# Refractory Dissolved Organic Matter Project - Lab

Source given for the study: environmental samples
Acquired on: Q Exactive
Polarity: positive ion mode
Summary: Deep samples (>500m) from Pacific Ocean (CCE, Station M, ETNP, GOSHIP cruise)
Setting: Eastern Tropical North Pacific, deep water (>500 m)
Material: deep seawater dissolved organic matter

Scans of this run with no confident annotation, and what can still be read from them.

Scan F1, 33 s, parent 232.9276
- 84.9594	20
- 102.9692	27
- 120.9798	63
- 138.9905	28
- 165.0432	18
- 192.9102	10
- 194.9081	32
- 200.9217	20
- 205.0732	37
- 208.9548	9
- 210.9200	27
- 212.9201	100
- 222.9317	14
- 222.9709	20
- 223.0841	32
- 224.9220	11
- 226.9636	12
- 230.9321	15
Likely inorganic or metal-containing ion. Estimated probability 0.65.

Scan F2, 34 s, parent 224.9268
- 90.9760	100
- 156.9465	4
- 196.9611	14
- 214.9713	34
Likely inorganic or metal-containing ion. Estimated probability 0.80.

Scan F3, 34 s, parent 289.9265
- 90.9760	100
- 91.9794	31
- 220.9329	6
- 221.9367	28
Likely inorganic or metal-containing ion. Estimated probability 0.80.

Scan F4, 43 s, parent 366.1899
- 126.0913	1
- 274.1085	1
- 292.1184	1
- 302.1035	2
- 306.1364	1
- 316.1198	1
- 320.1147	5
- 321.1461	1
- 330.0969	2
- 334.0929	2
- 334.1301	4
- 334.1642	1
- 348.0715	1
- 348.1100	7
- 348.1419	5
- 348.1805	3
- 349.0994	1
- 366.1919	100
Low-mass fragments fit 126.0913 C7H12NO+. No confident formula. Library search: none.

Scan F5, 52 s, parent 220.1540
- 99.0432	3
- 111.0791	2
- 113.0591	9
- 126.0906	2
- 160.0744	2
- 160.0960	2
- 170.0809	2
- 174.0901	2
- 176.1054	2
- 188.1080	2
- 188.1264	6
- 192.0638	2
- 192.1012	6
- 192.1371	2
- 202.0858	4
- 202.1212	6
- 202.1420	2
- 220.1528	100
Ion formula probably C10H22NO4+.

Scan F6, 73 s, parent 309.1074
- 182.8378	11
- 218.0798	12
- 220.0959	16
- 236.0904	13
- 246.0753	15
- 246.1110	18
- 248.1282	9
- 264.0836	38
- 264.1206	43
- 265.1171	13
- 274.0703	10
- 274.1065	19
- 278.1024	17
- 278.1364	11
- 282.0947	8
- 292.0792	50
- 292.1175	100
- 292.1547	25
Ion formula probably C14H17N2O6+. Some main peaks are unassigned, so the spectrum may be mixed.

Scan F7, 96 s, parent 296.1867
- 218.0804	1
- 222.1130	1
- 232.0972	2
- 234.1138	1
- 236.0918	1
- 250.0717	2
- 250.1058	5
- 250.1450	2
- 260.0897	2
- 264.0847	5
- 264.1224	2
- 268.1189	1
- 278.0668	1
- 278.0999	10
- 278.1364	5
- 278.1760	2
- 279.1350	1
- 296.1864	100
Losses from the precursor: H2O to 278.1760, C2H6O to 250.1450. No confident formula. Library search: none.

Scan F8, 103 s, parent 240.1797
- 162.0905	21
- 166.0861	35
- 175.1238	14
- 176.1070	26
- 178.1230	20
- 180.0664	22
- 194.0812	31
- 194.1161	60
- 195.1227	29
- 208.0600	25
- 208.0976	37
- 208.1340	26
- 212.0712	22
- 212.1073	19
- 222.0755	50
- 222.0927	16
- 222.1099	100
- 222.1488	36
The ion is C10H26NO5+. A better scan would help confirm this.

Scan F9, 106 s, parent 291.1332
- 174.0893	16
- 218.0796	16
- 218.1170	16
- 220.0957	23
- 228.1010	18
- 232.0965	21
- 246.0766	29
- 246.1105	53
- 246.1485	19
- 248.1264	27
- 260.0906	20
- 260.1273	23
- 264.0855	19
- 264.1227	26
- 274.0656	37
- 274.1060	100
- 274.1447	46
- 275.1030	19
The ion is C15H19N2O4+. A better scan would help confirm this. Estimated probability 0.96.
Assigned peaks: 218.0796 = C12H12NO3+; 218.1170 = C13H16NO2+; 220.0957 = C12H14NO3+; 228.1010 = C14H14NO2+; 232.0965 = C13H14NO3+; 246.1105 = C14H16NO3+; 248.1264 = C14H18NO3+; 260.0906 = C14H14NO4+; 264.1227 = C14H18NO4+; 274.1060 = C15H16NO4+

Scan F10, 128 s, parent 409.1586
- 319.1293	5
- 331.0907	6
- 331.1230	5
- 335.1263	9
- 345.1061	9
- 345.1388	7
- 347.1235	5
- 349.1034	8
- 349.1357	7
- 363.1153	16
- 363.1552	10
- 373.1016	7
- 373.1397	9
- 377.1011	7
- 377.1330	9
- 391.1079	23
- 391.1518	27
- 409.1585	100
Losses from the precursor: C2H6O to 363.1153, C2H4O2 to 349.1357. No confident formula. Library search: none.

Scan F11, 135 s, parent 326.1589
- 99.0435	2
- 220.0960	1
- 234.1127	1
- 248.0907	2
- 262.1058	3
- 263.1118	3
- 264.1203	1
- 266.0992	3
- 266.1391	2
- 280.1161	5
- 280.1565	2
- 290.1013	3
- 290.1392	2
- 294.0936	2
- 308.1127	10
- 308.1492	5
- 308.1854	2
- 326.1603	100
Likely formula C16H23NO6 ([M+H]+, ion C16H24NO6+).

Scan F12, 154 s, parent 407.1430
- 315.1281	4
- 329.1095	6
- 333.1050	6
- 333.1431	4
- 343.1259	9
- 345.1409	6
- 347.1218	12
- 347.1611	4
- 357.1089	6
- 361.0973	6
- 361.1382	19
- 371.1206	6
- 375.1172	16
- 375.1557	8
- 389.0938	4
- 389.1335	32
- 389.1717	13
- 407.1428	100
Losses from the precursor: CH4O to 375.1172, 2 H2O to 371.1206, C2H4O2 to 347.1218, CH2O2 + H2O to 343.1259. Candidate ion formulas, none certain: C19H23N2O8+ (score 0.88, explains 58%). Top candidate: [M+H]+ of C19H22N2O8. Assuming C19H23N2O8+: fragment formulas: 389.1335 C19H21N2O7+, 375.1172 C18H19N2O7+, 371.1206 C19H19N2O6+, 361.1382 C18H21N2O6+, 347.1218 C17H19N2O6+, 343.1259 C18H19N2O5+, 333.1431 C17H21N2O5+. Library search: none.

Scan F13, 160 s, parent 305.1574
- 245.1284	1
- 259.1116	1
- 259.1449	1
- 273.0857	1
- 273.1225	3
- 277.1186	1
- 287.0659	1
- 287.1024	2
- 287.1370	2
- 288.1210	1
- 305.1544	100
The ion is C12H26NaO7+. This ion alone may not settle the call.

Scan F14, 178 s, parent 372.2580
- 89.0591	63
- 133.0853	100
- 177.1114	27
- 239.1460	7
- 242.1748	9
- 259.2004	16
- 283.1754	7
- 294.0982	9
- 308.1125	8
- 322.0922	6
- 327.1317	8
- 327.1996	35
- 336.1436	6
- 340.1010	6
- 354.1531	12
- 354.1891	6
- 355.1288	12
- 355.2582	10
Likely formula C16H34O8 ([M+NH4]+, ion C16H38NO8+). Class: Organooxygen compounds. A better scan would help confirm this. Estimated probability 0.89.
Possible structures for C16H34O8 [M+NH4]+ (probability): CCOCCOCCOCCOCCOCCOCCOCCO 0.16; other 0.84
Assigned peaks: 89.0591 = C4H9O2+; 133.0853 = C6H13O3+; 177.1114 = C8H17O4+; 242.1748 = C13H24NO3+; 327.1996 = C14H31O8+

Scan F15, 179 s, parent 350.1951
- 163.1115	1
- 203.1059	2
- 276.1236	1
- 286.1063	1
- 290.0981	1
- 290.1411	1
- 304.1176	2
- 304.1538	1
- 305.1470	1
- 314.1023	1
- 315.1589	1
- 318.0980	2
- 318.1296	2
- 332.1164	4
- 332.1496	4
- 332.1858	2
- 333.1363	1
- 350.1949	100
Losses from the precursor: C2H6O to 304.1538. Low-mass fragments fit 163.1115 C11H15O+. No confident formula. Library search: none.

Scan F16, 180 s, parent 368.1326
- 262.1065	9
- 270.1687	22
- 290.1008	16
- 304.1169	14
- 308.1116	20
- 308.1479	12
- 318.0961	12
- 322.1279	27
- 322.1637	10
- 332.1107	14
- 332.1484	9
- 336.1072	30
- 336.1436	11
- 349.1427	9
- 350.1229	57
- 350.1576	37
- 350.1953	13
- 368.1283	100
Losses from the precursor: 2 H2O to 332.1107, C2H4O2 to 308.1116, CH2O2 + H2O to 304.1169. No confident formula. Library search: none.

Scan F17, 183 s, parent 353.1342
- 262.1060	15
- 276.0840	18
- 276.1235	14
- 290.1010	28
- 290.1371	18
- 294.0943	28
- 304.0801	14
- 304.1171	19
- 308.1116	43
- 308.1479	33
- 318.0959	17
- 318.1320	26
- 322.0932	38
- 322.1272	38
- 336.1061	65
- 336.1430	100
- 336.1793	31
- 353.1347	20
Ion formula probably C16H21N2O7+. A better scan would help confirm this.

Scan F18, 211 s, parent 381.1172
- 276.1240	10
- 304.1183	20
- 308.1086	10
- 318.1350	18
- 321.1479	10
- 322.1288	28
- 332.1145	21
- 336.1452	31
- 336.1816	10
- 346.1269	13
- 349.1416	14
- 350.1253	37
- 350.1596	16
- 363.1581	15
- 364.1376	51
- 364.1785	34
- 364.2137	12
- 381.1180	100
Likely metal adduct ion. Estimated probability 0.55.

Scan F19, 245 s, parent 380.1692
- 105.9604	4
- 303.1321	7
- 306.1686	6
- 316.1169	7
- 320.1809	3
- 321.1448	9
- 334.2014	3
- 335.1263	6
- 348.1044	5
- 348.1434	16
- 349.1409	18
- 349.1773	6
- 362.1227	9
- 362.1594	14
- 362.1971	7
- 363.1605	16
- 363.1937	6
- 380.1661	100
Losses from the precursor: CH4O to 348.1434, C2H2O3 to 306.1686. No confident formula. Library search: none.

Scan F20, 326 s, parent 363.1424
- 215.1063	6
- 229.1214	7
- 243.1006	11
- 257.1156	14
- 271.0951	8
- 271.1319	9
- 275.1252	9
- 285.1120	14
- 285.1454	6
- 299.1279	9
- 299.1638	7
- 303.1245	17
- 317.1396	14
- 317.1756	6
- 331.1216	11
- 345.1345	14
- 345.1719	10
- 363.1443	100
Likely formula C19H22O7 ([M+H]+, ion C19H23O7+).

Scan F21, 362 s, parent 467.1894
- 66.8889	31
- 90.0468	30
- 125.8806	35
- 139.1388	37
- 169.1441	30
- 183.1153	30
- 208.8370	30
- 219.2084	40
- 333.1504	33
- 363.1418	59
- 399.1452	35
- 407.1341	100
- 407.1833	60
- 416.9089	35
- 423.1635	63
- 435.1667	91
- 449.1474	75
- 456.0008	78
Ion formula probably C23H31O10+. A better scan would help confirm this.

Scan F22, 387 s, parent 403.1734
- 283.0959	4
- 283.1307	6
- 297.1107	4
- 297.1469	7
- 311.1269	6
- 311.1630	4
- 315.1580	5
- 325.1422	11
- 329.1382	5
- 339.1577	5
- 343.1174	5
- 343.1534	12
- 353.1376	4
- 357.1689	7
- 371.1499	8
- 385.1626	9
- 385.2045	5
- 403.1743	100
Likely formula C22H26O7 ([M+H]+, ion C22H27O7+). Estimated probability 0.76.
Assigned peaks: 283.0959 = C17H15O4+; 283.1307 = C18H19O3+; 297.1107 = C18H17O4+; 297.1469 = C19H21O3+; 311.1269 = C19H19O4+; 311.1630 = C20H23O3+; 315.1580 = C19H23O4+; 325.1422 = C20H21O4+; 329.1382 = C19H21O5+; 339.1577 = C21H23O4+; 343.1174 = C19H19O6+; 343.1534 = C20H23O5+; 353.1376 = C21H21O5+; 357.1689 = C21H25O5+; 385.1626 = C22H25O6+; 403.1743 = C22H27O7+ (precursor)

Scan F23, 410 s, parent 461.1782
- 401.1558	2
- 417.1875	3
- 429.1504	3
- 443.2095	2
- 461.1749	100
Ion formula probably C22H30NaO9+. Estimated probability 0.53.
Assigned peaks: 401.1558 = C20H26NaO7+; 417.1875 = C21H30NaO7+; 429.1504 = C21H26NaO8+; 461.1749 = C22H30NaO9+ (precursor)

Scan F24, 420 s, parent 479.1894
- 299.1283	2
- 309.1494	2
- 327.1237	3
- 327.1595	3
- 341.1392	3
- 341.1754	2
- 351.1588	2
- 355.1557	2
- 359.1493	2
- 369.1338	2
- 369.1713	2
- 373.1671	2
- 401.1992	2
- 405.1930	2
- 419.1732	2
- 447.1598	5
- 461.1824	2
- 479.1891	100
The ion is C24H31O10+. A better scan would help confirm this.

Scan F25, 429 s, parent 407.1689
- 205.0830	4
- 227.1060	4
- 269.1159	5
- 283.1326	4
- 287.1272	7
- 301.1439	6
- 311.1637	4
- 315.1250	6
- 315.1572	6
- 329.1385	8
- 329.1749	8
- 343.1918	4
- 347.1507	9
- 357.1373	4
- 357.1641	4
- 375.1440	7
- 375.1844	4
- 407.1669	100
Likely formula C21H26O8 ([M+H]+, ion C21H27O8+).
